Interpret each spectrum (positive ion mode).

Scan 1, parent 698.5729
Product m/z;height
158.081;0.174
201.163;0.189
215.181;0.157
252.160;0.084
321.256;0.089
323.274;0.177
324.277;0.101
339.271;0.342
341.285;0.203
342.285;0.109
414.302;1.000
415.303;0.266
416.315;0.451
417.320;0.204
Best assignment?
Likely formula C44H75NO5 ([M+H]+, ion C44H76NO5+). This scan alone may not settle the call. RT = 10.6 min.
Candidates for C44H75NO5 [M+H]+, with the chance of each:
CCCCCCCCC=CCCCCCCCC(=O)OC1CCC2(C)C(CCC3C2CCC2(C)C(C(C)CCC(=O)NCC(=O)O)CCC32)C1 36%
CCCCCCCCC=CCCCCCCCC(=O)OC1CC2C(CCC3CCCCC32C)C2CCC(C(C)CCC(=O)NCC(=O)O)C12C (in silico) 4%
none of these 60%
Peak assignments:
416.315 = C26H42NO3+
414.302 = C26H40NO3+
341.285 = C24H37O+
323.274 = C24H35+
252.160 = C14H22NO3+
215.181 = C16H23+
158.081 = C7H12NO3+

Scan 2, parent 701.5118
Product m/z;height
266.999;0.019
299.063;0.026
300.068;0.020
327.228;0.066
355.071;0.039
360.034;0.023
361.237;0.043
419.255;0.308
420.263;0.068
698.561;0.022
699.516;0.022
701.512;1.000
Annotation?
Ion formula probably C44H70NaO5+. This scan alone may not settle the call. RT = 10.8 min.
Peak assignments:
701.512 = C44H70NaO5+ precursor
420.263 = C26H37NaO3+•
419.255 = C26H36NaO3+

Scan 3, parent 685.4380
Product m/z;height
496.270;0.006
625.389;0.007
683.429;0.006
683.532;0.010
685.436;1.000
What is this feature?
The ion is C42H63NaO4P+. This ion alone may not settle the call. RT = 10.8 min

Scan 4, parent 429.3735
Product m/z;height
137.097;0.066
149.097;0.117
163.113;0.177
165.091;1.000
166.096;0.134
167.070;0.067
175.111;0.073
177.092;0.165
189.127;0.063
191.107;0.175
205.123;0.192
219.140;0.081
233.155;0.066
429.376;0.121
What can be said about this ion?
Likely formula C29H48O2 ([M+H]+, ion C29H49O2+). RT = 9.9 min.
Candidates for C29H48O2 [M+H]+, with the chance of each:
C=C(C)CCCC(C)CCCC(C)CCCC1(C)CCc2c(C)c(O)c(C)c(C)c2O1 30%
C=C(C)C(CCC(C)CCCC(C)C)CCC1(C)CCc2c(C)c(O)c(C)c(C)c2O1 3%
none of these 67%
Peak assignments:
429.376 = C29H49O2+ precursor
233.155 = C15H21O2+
219.140 = C14H19O2+
205.123 = C13H17O2+
191.107 = C12H15O2+
189.127 = C13H17O+
177.092 = C11H13O2+
175.111 = C12H15O+
165.091 = C10H13O2+
163.113 = C11H15O+
149.097 = C10H13O+
137.097 = C9H13O+

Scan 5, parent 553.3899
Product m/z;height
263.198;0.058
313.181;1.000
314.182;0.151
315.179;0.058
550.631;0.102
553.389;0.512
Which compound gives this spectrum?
Likely formula C30H58O5S ([M+Na]+, ion C30H58NaO5S+). RT = 9.8 min.
Candidates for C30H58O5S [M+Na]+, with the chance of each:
Didodecyl 3,3'-sulphinylbispropionate, CCCCCCCCCCCCOC(=O)CC[S+]([O-])CCC(=O)OCCCCCCCCCCCC 37%
none of these 63%
Peak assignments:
553.389 = C30H58NaO5S+ precursor
313.181 = C15H30NaO3S+
263.198 = C15H28NaO2+

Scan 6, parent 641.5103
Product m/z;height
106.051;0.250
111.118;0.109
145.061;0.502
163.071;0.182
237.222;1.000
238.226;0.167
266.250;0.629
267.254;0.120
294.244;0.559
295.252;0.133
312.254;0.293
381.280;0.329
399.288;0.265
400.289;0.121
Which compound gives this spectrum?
Likely formula C36H68N2O7 ([M+H]+, ion C36H69N2O7+). This scan alone may not settle the call. RT = 9.9 min.
Candidates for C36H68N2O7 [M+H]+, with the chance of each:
Topostin D (D640), CCCCCCCCCCCCCC(CC(=O)NCC(=O)NC(CO)C(=O)O)OC(=O)CCCCCCCCCCCC(C)C 19%
CC(C)CCCCCCCCCCCC(=O)OC(CCCCCCCCCCC(C)C)CC(=O)NCC(=O)NC(CO)C(=O)O 18%
NAGlySer 15:0/16:0, CCCCCCCCCCCCCCC(=O)OC(CCCCCCCC)CCCCCCC(=O)NCC(=O)NC(CO)C(=O)O 11%
none of these 52%
Peak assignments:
399.288 = C21H39N2O5+
312.254 = C18H34NO3+
294.244 = C18H32NO2+
266.250 = C17H32NO+
237.222 = C16H29O+
163.071 = C5H11N2O4+
145.061 = C5H9N2O3+
106.051 = C3H8NO3+

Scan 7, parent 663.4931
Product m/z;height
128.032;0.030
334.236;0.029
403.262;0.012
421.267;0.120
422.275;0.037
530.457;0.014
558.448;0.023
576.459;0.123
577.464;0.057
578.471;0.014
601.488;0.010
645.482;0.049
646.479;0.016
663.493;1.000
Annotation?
[M+Na]+ of C36H68N2O7; a weak lead is Topostin D (D640), CCCCCCCCCCCCCC(CC(=O)NCC(=O)NC(CO)C(=O)O)OC(=O)CCCCCCCCCCCC(C)C or something close to it. Class: Carboxylic acids and derivatives. RT = 9.8 min.
Candidates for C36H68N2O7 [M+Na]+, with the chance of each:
CC(C)CCCCCCCCCCCC(=O)OC(CCCCCCCCCCC(C)C)CC(=O)NCC(=O)NC(CO)C(=O)O 30%
Topostin D (D640), CCCCCCCCCCCCCC(CC(=O)NCC(=O)NC(CO)C(=O)O)OC(=O)CCCCCCCCCCCC(C)C 11%
NAGlySer 15:0/16:0, CCCCCCCCCCCCCCC(=O)OC(CCCCCCCC)CCCCCCC(=O)NCC(=O)NC(CO)C(=O)O 4%
CC(C)CCCCCCCCCCCC(CC(=O)NCC(=O)NC(CO)C(=O)O)OC(=O)CCCCCCCCCCC(C)C (in silico) 3%
none of these 52%
Peak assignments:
663.493 = C36H68N2NaO7+ precursor
645.482 = C36H66N2NaO6+ (H2O lost)
576.459 = C33H63NNaO5+ (C3H5NO2 lost)
558.448 = C33H61NNaO4+
421.267 = C21H38N2NaO5+
334.236 = C18H33NNaO3+
128.032 = C3H7NNaO3+

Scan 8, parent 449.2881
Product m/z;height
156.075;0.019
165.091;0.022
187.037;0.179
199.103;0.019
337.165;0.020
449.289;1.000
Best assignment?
[M+Na]+ of C24H42O6; best candidate, uncertain: CC(C)(C)CC(C)(C)c1ccc(OCCOCCOCCOCCOCCO)cc1. This ion alone may not settle the call. RT = 9.9 min.
Peak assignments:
449.289 = C24H42NaO6+ precursor
165.091 = C10H13O2+

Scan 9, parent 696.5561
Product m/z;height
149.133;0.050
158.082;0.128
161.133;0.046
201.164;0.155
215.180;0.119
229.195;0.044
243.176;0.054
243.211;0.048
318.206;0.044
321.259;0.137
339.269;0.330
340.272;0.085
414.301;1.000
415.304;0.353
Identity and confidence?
Ion formula probably C44H74NO5+. RT = 10.0 min.
Peak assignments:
414.301 = C26H40NO3+
339.269 = C24H35O+
321.259 = C24H33+
318.206 = C19H28NO3+
243.211 = C18H27+
243.176 = C17H23O+
229.195 = C17H25+
215.180 = C16H23+
201.164 = C15H21+
161.133 = C12H17+
158.082 = C7H12NO3+
149.133 = C11H17+

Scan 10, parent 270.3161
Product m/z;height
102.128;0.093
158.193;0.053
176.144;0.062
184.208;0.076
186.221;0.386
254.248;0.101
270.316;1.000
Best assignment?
The ion is C18H40N+. This scan alone may not settle the call. RT = 10.6 min

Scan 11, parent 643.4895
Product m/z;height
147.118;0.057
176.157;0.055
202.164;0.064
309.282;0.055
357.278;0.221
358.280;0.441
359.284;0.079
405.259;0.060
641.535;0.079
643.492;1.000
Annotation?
Ion formula probably C38H68NaO6+. This scan alone may not settle the call. RT = 10.6 min

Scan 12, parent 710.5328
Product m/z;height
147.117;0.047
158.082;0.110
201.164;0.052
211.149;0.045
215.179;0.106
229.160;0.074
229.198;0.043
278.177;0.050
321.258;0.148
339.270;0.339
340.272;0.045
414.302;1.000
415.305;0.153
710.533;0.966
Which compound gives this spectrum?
Likely formula C42H73NO6 ([M+Na]+, ion C42H73NNaO6+). This ion alone may not settle the call. RT = 10.2 min.
Peak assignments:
710.533 = C42H73NNaO6+ precursor
414.302 = C26H40NO3+
339.270 = C24H35O+
321.258 = C24H33+
278.177 = C16H24NO3+
229.160 = C16H21O+
215.179 = C16H23+
211.149 = C16H19+
201.164 = C15H21+
158.082 = C7H12NO3+
147.117 = C11H15+

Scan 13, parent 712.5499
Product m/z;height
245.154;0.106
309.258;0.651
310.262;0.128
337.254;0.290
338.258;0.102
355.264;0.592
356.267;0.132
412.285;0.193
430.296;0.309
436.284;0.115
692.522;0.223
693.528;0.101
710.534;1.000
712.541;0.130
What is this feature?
Likely formula C44H73NO6 ([M+H]+, ion C44H74NO6+). RT = 10.0 min.
Candidates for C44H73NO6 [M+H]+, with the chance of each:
CCCCCCCCC=CCCCCCCCC(=O)OC1CCC2(C)C(CCC3C2CC(=O)C2(C)C(C(C)CCC(=O)NCC(=O)O)CCC32)C1 (in silico) 21%
none of these 79%
Peak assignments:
436.284 = C25H40O6+•
430.296 = C26H40NO4+
412.285 = C26H38NO3+
355.264 = C24H35O2+
337.254 = C24H33O+
309.258 = C23H33+
245.154 = C16H21O2+

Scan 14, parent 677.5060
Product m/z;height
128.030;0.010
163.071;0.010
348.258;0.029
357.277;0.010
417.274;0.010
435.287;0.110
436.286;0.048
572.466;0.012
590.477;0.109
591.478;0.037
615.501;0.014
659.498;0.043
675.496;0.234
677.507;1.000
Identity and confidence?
Likely formula C37H70N2O7 ([M+Na]+, ion C37H70N2NaO7+). RT = 10.1 min

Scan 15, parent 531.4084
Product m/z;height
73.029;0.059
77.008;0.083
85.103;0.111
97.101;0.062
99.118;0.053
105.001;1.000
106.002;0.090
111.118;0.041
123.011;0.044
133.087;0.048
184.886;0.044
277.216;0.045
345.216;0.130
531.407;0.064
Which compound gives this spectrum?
Likely CCCCCCCCCCCCOC(=O)CCSCCC(=O)OCCCCCCC(O)CCCCC or a close isomer (C30H58O5S, [M+H]+). This scan alone may not settle the call. RT = 9.9 min.
Candidates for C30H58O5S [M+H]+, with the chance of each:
Didodecyl 3,3'-sulphinylbispropionate, CCCCCCCCCCCCOC(=O)CC[S+]([O-])CCC(=O)OCCCCCCCCCCCC 12%
CCCCCCCCCCCCOC(=O)CCSCC(O)C(=O)OCCCCCCCCCCCC 10%
CCCCCCCCCCCCOC(=O)CCSCCC(=O)OCCCCCCCCCCCCO (in silico) 5%
CCCCCCCCCCCCOC(=O)CCSCCC(OCCCCCCCCCCCC)=[O+][O-] 3%
CCCCCCCCCCCCOC(=O)CCSCCC(=O)OCCCCCCC(O)CCCCC 3%
none of these 67%
Peak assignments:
531.407 = C30H59O5S+ precursor
277.216 = C18H29O2+
123.011 = C3H7O3S+
105.001 = C3H5O2S+
97.101 = C7H13+
73.029 = C3H5O2+

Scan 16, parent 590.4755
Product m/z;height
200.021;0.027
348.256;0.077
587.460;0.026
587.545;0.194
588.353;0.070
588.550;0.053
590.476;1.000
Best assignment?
Ion formula probably C34H65NNaO5+. This scan alone may not settle the call. RT = 10.5 min

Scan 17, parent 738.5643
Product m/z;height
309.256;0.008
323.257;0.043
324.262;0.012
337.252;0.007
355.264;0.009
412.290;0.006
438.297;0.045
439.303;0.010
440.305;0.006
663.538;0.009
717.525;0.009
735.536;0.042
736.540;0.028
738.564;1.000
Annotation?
Likely formula C44H77NO6 ([M+Na]+, ion C44H77NNaO6+). This ion alone may not settle the call. RT = 9.7 min.
Peak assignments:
738.564 = C44H77NNaO6+ precursor
663.538 = C44H71O4+ (H6NNaO2 lost)
438.297 = C26H41NNaO3+
355.264 = C24H35O2+
323.257 = C18H36NaO3+

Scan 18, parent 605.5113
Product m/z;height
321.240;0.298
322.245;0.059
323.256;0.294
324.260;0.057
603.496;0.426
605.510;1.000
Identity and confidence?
Likely formula C36H70O5 ([M+Na]+, ion C36H70NaO5+). This ion alone may not settle the call. RT = 10.2 min.
Peak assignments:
605.510 = C36H70NaO5+ precursor
323.256 = C18H36NaO3+
321.240 = C18H34NaO3+

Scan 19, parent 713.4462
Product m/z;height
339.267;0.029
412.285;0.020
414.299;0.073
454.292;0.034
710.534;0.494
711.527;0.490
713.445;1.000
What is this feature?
Ion formula probably C36H66NaO12+. This ion alone may not settle the call. RT = 10.1 min

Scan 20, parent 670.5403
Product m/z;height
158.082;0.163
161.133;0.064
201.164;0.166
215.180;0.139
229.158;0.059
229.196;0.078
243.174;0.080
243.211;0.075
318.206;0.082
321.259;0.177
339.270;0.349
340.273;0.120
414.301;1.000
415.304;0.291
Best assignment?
[M+H-H2O]+ of C42H73NO6; a weak lead is CCCCCCCCCCCCCCCC(=O)OC1CCC2(C)C(CCC3C2CC(O)C2(C)C(C(C)CCC(=O)NCC(=O)O)CCC32)C1 or something close to it. RT = 10.0 min.
Candidates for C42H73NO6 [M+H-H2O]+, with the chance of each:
CCCCCCCCCCCCCCCC(=O)OC1CCC2(C)C(CCC3C2CC(O)C2(C)C(C(C)CCC(=O)NCC(=O)O)CCC32)C1 56%
none of these 44%
Peak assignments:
414.301 = C26H40NO3+
339.270 = C24H35O+
321.259 = C24H33+
318.206 = C19H28NO3+
243.211 = C18H27+
243.174 = C17H23O+
229.196 = C17H25+
229.158 = C16H21O+
215.180 = C16H23+
201.164 = C15H21+
161.133 = C12H17+
158.082 = C7H12NO3+

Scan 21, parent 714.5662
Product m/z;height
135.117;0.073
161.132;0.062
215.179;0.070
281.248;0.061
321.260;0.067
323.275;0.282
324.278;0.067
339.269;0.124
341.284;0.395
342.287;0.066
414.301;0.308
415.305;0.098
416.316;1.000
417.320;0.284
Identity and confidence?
Ion formula probably C44H76NO6+. RT = 9.7 min.
Candidates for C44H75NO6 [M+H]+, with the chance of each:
CCCCCCC(O)CC=CCCCCCCCC(=O)OC1CCC2(C)C(CCC3C2CCC2(C)C(C(C)CCC(=O)NCC(=O)O)CCC32)C1 (in silico) 8%
CCCCCCC(O)CC=CCCCCCCCC(=O)OC1CC2C(CCC3CCCCC32C)C2CCC(C(C)CCC(=O)NCC(=O)O)C12C (in silico) 3%
none of these 89%
Peak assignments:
416.316 = C26H42NO3+
414.301 = C26H40NO3+
341.284 = C24H37O+
339.269 = C24H35O+
323.275 = C24H35+
321.260 = C24H33+
281.248 = C18H33O2+
215.179 = C16H23+
161.132 = C12H17+
135.117 = C10H15+

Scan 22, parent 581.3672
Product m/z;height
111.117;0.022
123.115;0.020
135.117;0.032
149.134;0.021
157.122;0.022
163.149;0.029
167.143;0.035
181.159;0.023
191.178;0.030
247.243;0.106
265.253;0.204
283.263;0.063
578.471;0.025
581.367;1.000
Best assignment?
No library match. Ranked ion formulas (unconfirmed): C30H54NaO9+ (81% of fragment height). Low-mass fragments fit 163.149 C12H19+, 149.134 C11H17+, 135.117 C10H15+, 111.117 C8H15+. RT = 10.2 min

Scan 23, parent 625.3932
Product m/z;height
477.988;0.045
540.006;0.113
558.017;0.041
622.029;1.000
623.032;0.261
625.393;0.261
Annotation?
Ion formula probably C32H58NaO10+. This ion alone may not settle the call. Much of the strong signal is not assigned to this ion. RT = 10.1 min

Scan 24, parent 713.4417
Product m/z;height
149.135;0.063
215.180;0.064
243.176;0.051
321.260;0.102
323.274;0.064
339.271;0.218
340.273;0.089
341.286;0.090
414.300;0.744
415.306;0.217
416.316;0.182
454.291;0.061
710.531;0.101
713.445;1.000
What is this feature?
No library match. No formula scored well. RT = 9.8 min

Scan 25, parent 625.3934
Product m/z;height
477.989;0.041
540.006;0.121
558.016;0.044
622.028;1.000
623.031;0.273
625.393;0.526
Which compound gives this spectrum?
Ion formula probably C32H58NaO10+. This ion alone may not settle the call. Much of the strong signal is not assigned to this ion. RT = 10.6 min

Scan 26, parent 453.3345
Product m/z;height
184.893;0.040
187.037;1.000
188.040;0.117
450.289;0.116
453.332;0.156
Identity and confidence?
Ion formula probably C28H46NaO3+. RT = 9.9 min.
Candidates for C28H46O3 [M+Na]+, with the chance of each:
Cc1c(O)cc2c(c1C=O)OC(C)(CCCC(C)CCCC(C)CCCC(C)C)CC2 11%
Cc1cc(O)c(C=O)c2c1OC(C)(CCCC(C)CCCC(C)CCCC(C)C)CC2 10%
CC(=O)c1c(O)ccc2c1OC(C)(CCCC(C)CCCC(C)CCCC(C)C)CC2 6%
CC(=O)c1cc2c(cc1O)OC(C)(CCCC(C)CCCC(C)CCCC(C)C)CC2 4%
none of these 69%
Peak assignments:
453.332 = C28H46NaO3+ precursor
187.037 = C9H8NaO3+

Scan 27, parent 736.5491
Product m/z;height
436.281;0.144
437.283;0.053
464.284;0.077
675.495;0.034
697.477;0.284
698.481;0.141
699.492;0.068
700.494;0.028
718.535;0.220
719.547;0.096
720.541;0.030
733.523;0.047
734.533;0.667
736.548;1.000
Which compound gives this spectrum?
Ion formula probably C44H75NNaO6+. This scan alone may not settle the call. RT = 10.1 min

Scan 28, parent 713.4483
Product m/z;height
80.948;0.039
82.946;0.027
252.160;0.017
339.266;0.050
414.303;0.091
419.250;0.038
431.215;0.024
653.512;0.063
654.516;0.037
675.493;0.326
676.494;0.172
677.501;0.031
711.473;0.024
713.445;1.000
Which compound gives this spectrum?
Ion formula probably C37H62N4NaO8+. This scan alone may not settle the call. RT = 10.8 min

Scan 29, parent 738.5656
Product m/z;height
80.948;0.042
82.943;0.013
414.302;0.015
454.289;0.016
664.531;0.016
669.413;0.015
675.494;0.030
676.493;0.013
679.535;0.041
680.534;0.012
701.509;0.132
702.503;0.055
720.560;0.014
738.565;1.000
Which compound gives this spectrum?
Ion formula probably C44H77NNaO6+. This ion alone may not settle the call. RT = 10.8 min

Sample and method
Organism or sample type: Homo sapiens
Instrument: maXis
Preparation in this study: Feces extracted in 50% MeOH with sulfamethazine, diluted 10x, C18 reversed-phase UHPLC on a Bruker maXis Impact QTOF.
Material: feces
Extract: 50% methanol
Clinical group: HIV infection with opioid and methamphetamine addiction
Method: C18 RP-UHPLC, Bruker maXis Impact
Treatment: with buffer
Dataset: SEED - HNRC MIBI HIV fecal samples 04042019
